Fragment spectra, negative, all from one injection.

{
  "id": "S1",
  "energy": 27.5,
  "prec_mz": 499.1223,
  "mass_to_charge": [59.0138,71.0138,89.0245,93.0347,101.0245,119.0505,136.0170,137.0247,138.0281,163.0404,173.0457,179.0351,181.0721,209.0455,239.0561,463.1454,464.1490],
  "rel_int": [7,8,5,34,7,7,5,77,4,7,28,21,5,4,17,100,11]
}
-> Mass differences fit HCl to 463.1454. Small ions: 173.0457 C7H9O5-, 101.0245 C4H5O3-, 93.0347 C6H5O-, 71.0138 C3H3O2-, 59.0138 C2H3O2-. Commonly read as 93.0347 (phenolate), though other structures fit. Formula: undetermined. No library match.

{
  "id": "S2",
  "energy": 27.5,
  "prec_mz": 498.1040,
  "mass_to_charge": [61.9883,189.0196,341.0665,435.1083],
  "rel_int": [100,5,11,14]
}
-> Tentative formulas, best first: C24H20NO11- (score 0.89, explains 92%); C16H26N3O11P2- (score 0.09, explains 100%). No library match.

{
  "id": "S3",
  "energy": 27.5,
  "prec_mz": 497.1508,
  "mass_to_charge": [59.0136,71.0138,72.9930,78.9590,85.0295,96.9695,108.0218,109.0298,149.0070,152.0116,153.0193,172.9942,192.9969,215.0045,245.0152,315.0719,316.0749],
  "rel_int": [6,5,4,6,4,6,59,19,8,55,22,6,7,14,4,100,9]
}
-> Likely metal adduct ion.

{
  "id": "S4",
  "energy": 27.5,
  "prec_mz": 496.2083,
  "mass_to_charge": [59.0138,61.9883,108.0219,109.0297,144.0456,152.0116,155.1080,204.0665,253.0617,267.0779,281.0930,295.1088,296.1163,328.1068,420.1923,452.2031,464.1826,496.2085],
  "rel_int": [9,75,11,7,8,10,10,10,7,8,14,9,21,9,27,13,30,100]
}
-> Mass differences fit CH4O to 464.1826. Best ion formula, uncertain: C26H30N3O7-.

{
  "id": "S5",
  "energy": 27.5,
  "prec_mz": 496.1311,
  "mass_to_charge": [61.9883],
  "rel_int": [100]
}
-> Tentative formulas, best first: C18H26NO15- (score 0.63, explains 100%). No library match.

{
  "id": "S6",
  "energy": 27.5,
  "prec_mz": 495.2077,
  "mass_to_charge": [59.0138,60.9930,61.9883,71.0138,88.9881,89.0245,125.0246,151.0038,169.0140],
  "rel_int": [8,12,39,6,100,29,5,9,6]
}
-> Best ion formula, uncertain: C21H35O13-.

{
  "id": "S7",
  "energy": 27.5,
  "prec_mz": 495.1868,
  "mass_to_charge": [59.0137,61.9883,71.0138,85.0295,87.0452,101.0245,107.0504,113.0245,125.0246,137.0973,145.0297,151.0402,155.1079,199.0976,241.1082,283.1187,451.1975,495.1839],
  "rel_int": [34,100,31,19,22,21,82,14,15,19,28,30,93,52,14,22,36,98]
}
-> Mass differences fit CO2 to 451.1975. Small ions: 155.1079 C9H15O2-, 107.0504 C7H7O-, 87.0452 C4H7O2-, 71.0138 C3H3O2-, 59.0137 C2H3O2-. Formula: undetermined. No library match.

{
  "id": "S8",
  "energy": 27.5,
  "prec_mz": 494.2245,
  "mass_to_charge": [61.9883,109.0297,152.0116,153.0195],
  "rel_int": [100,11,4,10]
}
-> Small ions: 109.0297 C6H5O2-. Tentative formulas, best first: C21H36NO12- (score 0.68, explains 100%). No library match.

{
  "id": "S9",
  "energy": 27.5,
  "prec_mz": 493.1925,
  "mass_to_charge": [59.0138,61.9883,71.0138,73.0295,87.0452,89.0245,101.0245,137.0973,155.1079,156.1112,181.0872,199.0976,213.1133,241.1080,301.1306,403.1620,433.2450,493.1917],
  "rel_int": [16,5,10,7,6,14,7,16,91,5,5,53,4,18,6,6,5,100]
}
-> C21H33O13-; most likely C21H34O13 as [M-H]-. No structure assigned.

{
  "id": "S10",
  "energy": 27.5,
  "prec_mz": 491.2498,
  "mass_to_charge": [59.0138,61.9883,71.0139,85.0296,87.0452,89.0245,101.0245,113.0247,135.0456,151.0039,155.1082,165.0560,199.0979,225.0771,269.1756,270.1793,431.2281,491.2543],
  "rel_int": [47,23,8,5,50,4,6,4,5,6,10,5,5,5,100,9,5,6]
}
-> Best ion formula, uncertain: C23H39O11-.

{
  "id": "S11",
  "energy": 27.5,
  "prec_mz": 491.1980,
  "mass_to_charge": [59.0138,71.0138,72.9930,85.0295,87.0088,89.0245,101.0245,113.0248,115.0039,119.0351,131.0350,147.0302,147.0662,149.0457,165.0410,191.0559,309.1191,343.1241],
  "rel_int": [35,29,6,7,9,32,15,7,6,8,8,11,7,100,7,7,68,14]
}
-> Small ions: 149.0457 C5H9O5-, 101.0245 C4H5O3-, 89.0245 C3H5O3-, 71.0138 C3H3O2-, 59.0138 C2H3O2-. Commonly read as 89.0245 (lactate), though other structures fit. Tentative formulas, best first: C19H31N4O11- (score 0.18, explains 100%). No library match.

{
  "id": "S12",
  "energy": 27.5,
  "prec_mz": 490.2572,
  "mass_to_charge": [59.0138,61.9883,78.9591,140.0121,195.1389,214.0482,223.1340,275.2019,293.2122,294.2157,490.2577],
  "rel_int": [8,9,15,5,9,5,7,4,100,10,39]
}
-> Tentatively the lipid LPE 18:3;O (C23H42NO8P, [M-H]-).

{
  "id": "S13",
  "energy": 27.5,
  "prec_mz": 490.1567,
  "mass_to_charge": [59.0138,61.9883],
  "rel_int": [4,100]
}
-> Tentative formulas, best first: C20H28NO13- (score 0.86, explains 100%); C21H32NO8S2- (score 0.08, explains 100%). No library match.

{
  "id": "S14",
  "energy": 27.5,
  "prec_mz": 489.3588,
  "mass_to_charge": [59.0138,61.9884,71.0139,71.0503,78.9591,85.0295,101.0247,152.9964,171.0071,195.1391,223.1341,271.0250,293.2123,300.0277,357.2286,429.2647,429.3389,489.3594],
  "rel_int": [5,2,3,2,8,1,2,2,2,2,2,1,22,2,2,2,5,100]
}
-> Mass differences fit C2H4O2 to 429.3389. Best ion formula, uncertain: C30H49O5-.

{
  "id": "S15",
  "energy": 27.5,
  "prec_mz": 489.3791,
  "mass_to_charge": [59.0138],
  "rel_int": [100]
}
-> Best ion formula, uncertain: C27H53O7-.

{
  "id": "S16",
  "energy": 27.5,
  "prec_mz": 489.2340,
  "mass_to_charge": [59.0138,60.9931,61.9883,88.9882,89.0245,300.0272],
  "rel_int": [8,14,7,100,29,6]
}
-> Small ions: 89.0245 C3H5O3-, 59.0138 C2H3O2-. Commonly read as 89.0245 (lactate), though other structures fit. Formula: undetermined. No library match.

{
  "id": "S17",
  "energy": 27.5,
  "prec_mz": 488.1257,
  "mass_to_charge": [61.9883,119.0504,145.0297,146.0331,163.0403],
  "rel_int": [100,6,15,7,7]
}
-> Formula: undetermined. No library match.

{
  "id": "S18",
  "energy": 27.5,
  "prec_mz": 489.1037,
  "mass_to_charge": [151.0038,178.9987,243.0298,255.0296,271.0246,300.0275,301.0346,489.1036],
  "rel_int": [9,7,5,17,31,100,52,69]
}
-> Tentatively CC(=O)OC1C(C)OC(Oc2c(-c3ccc(O)c(O)c3)oc3cc(O)cc(O)c3c2=O)C(O)C1O or a related isomer (C23H22O12, [M-H]-).

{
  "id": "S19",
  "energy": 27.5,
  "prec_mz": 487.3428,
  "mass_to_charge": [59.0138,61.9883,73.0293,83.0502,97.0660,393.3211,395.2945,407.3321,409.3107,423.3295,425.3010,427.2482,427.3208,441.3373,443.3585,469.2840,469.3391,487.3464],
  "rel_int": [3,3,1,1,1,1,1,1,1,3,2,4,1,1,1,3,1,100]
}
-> Mass differences fit CH2O2 to 441.3373. Small ions: 97.0660 C6H9O-, 83.0502 C5H7O-, 73.0293 C3H5O2-, 59.0138 C2H3O2-. Formula: undetermined. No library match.

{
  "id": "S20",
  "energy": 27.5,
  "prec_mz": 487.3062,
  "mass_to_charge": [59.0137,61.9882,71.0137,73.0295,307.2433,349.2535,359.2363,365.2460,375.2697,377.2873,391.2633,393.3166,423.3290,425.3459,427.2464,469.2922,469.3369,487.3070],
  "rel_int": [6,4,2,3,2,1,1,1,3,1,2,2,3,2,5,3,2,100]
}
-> Mass differences fit C6H12O6 to 307.2433. Best ion formula, uncertain: C29H43O6-.

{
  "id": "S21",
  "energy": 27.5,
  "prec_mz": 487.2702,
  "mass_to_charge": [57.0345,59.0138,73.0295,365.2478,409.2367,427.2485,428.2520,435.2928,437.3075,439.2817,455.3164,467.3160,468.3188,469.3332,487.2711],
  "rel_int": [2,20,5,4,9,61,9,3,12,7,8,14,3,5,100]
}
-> Small ions: 73.0295 C3H5O2-, 59.0138 C2H3O2-. Formula: undetermined. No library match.

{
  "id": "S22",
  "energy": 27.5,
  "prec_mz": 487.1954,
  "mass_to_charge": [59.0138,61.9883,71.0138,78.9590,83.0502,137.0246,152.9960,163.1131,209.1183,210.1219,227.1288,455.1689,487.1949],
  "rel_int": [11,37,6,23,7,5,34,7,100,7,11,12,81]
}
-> Mass differences fit CH4O to 455.1689. Best ion formula, uncertain: C19H36O12P-.

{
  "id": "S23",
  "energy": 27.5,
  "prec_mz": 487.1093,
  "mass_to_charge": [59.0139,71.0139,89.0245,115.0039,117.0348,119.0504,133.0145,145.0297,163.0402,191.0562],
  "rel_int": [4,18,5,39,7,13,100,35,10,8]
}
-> Best ion formula, uncertain: C20H23O14-.

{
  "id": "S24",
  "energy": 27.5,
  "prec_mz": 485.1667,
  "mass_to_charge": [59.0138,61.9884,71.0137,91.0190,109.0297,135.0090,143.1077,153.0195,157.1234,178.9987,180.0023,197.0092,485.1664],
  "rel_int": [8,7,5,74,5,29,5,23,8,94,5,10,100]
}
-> C22H29O12-; most likely C22H30O12 as [M-H]-. No structure assigned.

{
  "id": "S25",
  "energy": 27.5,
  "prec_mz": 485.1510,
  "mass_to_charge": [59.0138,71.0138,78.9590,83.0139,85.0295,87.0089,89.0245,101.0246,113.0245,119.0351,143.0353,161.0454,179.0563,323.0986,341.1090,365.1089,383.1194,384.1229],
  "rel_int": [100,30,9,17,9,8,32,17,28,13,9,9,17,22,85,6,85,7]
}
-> Mass differences fit C6H10O5 to 323.0986. C18H29O15-; most likely C18H30O15 as [M-H]-. No structure assigned.
Chance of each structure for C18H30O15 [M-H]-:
- 0.13 OCC1OC(OC2C(CO)OC(OC3C4COC(O4)C(O)C3O)C(O)C2O)C(O)C(O)C1O
- 0.04 OCC1OC(OCC2OC(OC3(CO)OC4COC3C4O)C(O)C(O)C2O)C(O)C(O)C1O
- 0.83 none of these
